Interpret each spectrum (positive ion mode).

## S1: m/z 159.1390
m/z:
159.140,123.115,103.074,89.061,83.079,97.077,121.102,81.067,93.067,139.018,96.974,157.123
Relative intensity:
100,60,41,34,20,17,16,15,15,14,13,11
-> Ion formula C9H19O2+; adduct and structure open. A better scan would help confirm this. (p = 0.91). Eluted at 297 s.
Fragment ions: 159.140 C9H19O2+ precursor; 123.115 C9H15+ (loss of 2 H2O); 103.074 C5H11O2+ (loss of C4H8)
Chance of each structure for C9H18O2 [M+H]+: 13% 7-methyloctanoic acid, CC(C)CCCCCC(=O)O; 6% 4-Methyl-octanoic Acid, CCCCC(C)CCC(=O)O; 4% 6-methyloctanoic acid, CCC(C)CCCCC(=O)O; 3% Perlargonic acid, CCCCCCCCC(=O)O; 3% CC(C)(C)CCCCC(=O)O; 71% something else

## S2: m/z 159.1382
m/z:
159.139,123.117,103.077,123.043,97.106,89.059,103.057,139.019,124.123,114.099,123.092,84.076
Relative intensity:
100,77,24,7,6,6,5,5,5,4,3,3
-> Tentative composition C9H19O2+. (p = 0.60). Eluted at 298 s.
Fragment ions: 159.139 C9H19O2+ precursor; 123.117 C9H15+ (loss of 2 H2O); 103.077 C5H11O2+ (loss of C4H8)
Chance of each structure for C9H18O2 [M+H]+: 12% 5-(1-hydroxyethyl)-2-methylcyclohexan-1-ol, CC(O)C1CCC(C)C(O)C1; 88% something else

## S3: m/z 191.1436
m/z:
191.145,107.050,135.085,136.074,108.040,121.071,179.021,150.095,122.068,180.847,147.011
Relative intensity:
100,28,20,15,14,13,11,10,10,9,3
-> Tentative composition C13H19O+. A better scan would help confirm this. Eluted at 302 s.

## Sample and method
Sample origin: Staphylococcus warneri
Instrument: maXis
Preparation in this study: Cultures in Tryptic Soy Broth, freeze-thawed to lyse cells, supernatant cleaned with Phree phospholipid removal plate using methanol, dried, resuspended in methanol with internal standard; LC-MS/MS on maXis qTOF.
Medium: Tryptic Soy Broth
Setting: healthy human skin isolate
Material: bacterial culture supernatant extract
Extract: methanol
Study: Staphylococcus healthy skin isolates
